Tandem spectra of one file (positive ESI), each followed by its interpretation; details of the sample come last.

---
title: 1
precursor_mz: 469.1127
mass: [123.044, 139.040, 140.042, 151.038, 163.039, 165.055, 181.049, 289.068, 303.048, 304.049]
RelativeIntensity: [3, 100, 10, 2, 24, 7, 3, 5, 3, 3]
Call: [M+H]+ of C24H20O10; best candidate, uncertain: Epigallocatechin 3-O-caffeate, O=C(C=Cc1ccc(O)c(O)c1)OC1Cc2c(O)cc(O)cc2OC1c1cc(O)c(O)c(O)c1. Likely class: Flavonoids. (p = 0.52). RT = 3.9 min.
Peak formulas, by exact mass: 165.055 C9H9O3+ | 163.039 C9H7O3+ | 139.040 C7H7O3+
Candidates for C24H20O10 [M+H]+, with the chance of each: Epigallocatechin 3-O-caffeate, O=C(C=Cc1ccc(O)c(O)c1)OC1Cc2c(O)cc(O)cc2OC1c1cc(O)c(O)c(O)c1 0.52 | other 0.48

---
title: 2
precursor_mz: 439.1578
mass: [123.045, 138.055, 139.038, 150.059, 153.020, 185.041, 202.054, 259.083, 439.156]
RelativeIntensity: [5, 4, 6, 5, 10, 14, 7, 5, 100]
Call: Tentative composition C19H28NaO10+. This scan alone may not settle the call. RT = 2.9 min

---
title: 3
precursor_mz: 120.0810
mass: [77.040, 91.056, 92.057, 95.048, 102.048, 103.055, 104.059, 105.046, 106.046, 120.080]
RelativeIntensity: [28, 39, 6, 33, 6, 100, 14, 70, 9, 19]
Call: Tentative composition C8H10N+. This scan alone may not settle the call. Some main peaks are unassigned, so the spectrum may be mixed. RT = 0.5 min

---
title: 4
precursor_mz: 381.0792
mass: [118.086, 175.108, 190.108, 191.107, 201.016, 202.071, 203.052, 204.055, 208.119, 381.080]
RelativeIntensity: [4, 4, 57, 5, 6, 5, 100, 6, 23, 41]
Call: C15H18NaO10+; most likely C15H18O10 as [M+Na]+. No structure assigned. This scan alone may not settle the call. (p = 0.72). RT = 0.2 min.
Peak formulas, by exact mass: 381.080 C15H18NaO10+ (precursor) | 203.052 C6H12NaO6+ | 201.016 C9H6NaO4+ | 191.107 C12H15O2+

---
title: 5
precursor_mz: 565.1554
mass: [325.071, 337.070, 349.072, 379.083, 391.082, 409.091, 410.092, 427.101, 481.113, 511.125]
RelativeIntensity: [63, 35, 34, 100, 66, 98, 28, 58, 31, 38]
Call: Ion formula C26H29O14+; adduct and structure open. RT = 3.5 min

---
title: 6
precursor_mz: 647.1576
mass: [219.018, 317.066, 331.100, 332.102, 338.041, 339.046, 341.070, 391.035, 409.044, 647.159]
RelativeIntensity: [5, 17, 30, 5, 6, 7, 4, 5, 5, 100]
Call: C28H32NaO16+; most likely C28H32O16 as [M+Na]+. No structure assigned. Likely class: Flavonoids. (p = 0.96). RT = 4.0 min.
Peak formulas, by exact mass: 647.159 C28H32NaO16+ (precursor) | 341.070 C9H18NaO12+ | 338.041 C16H11NaO7+• | 331.100 C12H20NaO9+ | 317.066 C16H13O7+
Candidates for C28H32O16 [M+Na]+, with the chance of each: Isorhamnetin 3-O-neohesperidoside, COc1cc(-c2oc3cc(O)cc(O)c3c(=O)c2OC2OC(CO)C(O)C(O)C2OC2OC(C)C(O)C(O)C2O)ccc1O 0.06 | 7-O-Methylrutin, COc1cc(O)c2c(=O)c(OC3OC(COC4OC(C)C(O)C(O)C4O)C(O)C(O)C3O)c(-c3ccc(O)c(O)c3)oc2c1 0.04 | other 0.90

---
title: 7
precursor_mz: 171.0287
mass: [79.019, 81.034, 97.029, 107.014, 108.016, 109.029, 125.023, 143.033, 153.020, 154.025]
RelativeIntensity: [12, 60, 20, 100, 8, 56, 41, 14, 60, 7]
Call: [M+H]+ of C7H6O5; best candidate, uncertain: Gallic acid, O=C(O)c1cc(O)c(O)c(O)c1. Likely class: Benzene and substituted derivatives. (p = 0.51). RT = 0.4 min.
Peak formulas, by exact mass: 143.033 C6H7O4+ loss of CO | 125.023 C6H5O3+ loss of CH2O2 | 109.029 C6H5O2+ loss of CH2O3 | 97.029 C5H5O2+ loss of C2H2O3 | 81.034 C5H5O+ loss of C2H2O4
Candidates for C7H6O5 [M+H]+, with the chance of each: Gallic acid, O=C(O)c1cc(O)c(O)c(O)c1 0.51 | 7-oxabicyclo[4.2.0]octa-1(6),2,4-triene-4,5,8,8-tetrol, Oc1ccc2c(c1O)OC2(O)O 0.06 | other 0.43

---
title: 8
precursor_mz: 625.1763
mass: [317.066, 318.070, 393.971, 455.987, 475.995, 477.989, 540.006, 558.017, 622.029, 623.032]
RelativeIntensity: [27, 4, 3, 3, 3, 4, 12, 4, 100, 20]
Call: Ion formula C28H33O16+; adduct and structure open. Some main peaks are unassigned, so the spectrum may be mixed. RT = 3.9 min

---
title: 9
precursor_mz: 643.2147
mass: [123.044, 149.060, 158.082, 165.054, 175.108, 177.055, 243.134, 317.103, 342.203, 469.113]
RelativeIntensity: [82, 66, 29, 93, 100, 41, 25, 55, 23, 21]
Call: By mass alone: 123.044 C7H7O2+. No formula scored well. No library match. RT = 4.2 min

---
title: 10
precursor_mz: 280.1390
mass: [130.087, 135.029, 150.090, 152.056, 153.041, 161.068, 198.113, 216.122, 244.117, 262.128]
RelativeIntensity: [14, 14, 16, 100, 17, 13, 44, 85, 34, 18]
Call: C11H22NO7+; most likely C11H21NO7 as [M+H]+. No structure assigned. This scan alone may not settle the call. (p = 0.92). RT = 0.3 min.
Peak formulas, by exact mass: 262.128 C11H20NO6+ loss of H2O | 198.113 C10H16NO3+ loss of CH6O4 | 153.041 C7H7NO3+• | 152.056 C4H10NO5+ | 135.029 C4H7O5+ | 130.087 C6H12NO2+
Candidates for C11H21NO7 [M+H]+, with the chance of each: N-(1-Deoxy-1-fructosyl)valine, CC(C)C(NCC1(O)OC(CO)C(O)C1O)C(=O)O 0.07 | CC(C)C(NCC(=O)C(O)C(O)C(O)CO)C(=O)O 0.06 | N-(1-deoxy-fructopyranos-1-yl)-valine betaine, CC(C)C(NCC1(O)OCC(O)C(O)C1O)C(=O)O 0.05 | other 0.82

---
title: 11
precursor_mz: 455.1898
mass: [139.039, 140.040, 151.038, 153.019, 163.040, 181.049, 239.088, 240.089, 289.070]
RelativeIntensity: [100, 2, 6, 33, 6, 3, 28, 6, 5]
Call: Tentative composition C20H32NaO10+. (p = 0.69). RT = 3.5 min.
Peak formulas, by exact mass: 239.088 C10H16NaO5+ | 163.040 C9H7O3+ | 153.019 C7H5O4+ | 151.038 C8H7O3+ | 139.039 C7H7O3+

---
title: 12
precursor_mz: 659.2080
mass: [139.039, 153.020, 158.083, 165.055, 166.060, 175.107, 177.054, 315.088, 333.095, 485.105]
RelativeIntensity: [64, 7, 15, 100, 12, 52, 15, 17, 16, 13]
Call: Tentative composition C31H35N2O14+. (p = 0.74). RT = 3.8 min.
Peak formulas, by exact mass: 485.105 C19H21N2O13+ | 315.088 C20H13NO3+• | 175.107 C7H15N2O3+ | 165.055 C9H9O3+ | 158.083 C10H10N2+• | 139.039 C7H7O3+

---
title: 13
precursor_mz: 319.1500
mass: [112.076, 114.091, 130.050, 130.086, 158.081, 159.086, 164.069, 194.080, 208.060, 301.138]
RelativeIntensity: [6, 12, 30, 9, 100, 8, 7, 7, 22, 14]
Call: Tentative composition C13H23N2O7+. (p = 0.69). RT = 0.3 min.
Peak formulas, by exact mass: 208.060 C10H10NO4+ | 158.081 C7H12NO3+ | 130.086 C6H12NO2+ | 130.050 C5H8NO3+ | 114.091 C6H12NO+ | 112.076 C6H10NO+

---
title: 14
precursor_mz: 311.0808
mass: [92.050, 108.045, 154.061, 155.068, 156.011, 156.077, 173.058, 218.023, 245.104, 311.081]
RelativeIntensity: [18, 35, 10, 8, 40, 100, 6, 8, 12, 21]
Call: [M+H]+ of C12H14N4O4S, probably Sulfadimethoxine, COc1cc(NS(=O)(=O)c2ccc(N)cc2)nc(OC)n1. Likely class: Benzene and substituted derivatives. (p = 0.79). RT = 4.3 min.
Peak formulas, by exact mass: 311.081 C12H15N4O4S+ (precursor) | 245.104 C12H13N4O2+ loss of H2O2S | 218.023 C6H8N3O4S+ from *S(=O)(=O)Nc1cc(OC)nc(OC)n1 | 156.077 C6H10N3O2+ from *Nc1cc(OC)nc(OC)n1 | 156.011 C6H6NO2S+ from *S(=O)(=O)c1ccc(N)cc1 | 154.061 C6H8N3O2+ from *Nc1cc(OC)nc(OC)n1 | 108.045 C6H6NO+ | 92.050 C6H6N+ from *c1ccc(N)cc1
Candidates for C12H14N4O4S [M+H]+, with the chance of each: Sulfadimethoxine, COc1cc(NS(=O)(=O)c2ccc(N)cc2)nc(OC)n1 0.79 | sulphamoprine, COc1cc(OC)nc(NS(=O)(=O)c2ccc(N)cc2)n1 0.09 | Sulfadoxine, COc1ncnc(NS(=O)(=O)c2ccc(N)cc2)c1OC 0.05 | other 0.07

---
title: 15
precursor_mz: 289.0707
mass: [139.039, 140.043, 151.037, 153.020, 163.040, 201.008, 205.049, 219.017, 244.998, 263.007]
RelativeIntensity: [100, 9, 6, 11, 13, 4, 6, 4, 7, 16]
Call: [M+H]+ of C15H12O6; best candidate, uncertain: Dihydrokaempferol, O=C1c2c(O)cc(O)cc2OC(c2ccc(O)cc2)C1O. Likely class: Flavonoids. This scan alone may not settle the call. (p = 0.70). RT = 3.2 min.
Peak formulas, by exact mass: 205.049 C11H9O4+ loss of C4H4O2 | 163.040 C9H7O3+ | 139.039 C7H7O3+
Candidates for C15H12O6 [M+H]+, with the chance of each: Dihydrokaempferol, O=C1c2c(O)cc(O)cc2OC(c2ccc(O)cc2)C1O 0.70 | other 0.30

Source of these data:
Source given for the study: food metagenome
Instrument: maXis
Preparation in this study: Ethanol extraction of food and beverage samples; C18 reversed-phase UHPLC; Bruker maXis Impact Q-TOF; positive polarity LC-MS/MS with ramped collision energies.
Study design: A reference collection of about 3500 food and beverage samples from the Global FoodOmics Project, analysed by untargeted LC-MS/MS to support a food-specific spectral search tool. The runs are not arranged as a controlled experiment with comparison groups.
Extract: ethanol
Material: food and beverage
Method: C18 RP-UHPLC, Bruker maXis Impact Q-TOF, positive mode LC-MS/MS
Study: Global Foodomics dataset 3500
Tags: food
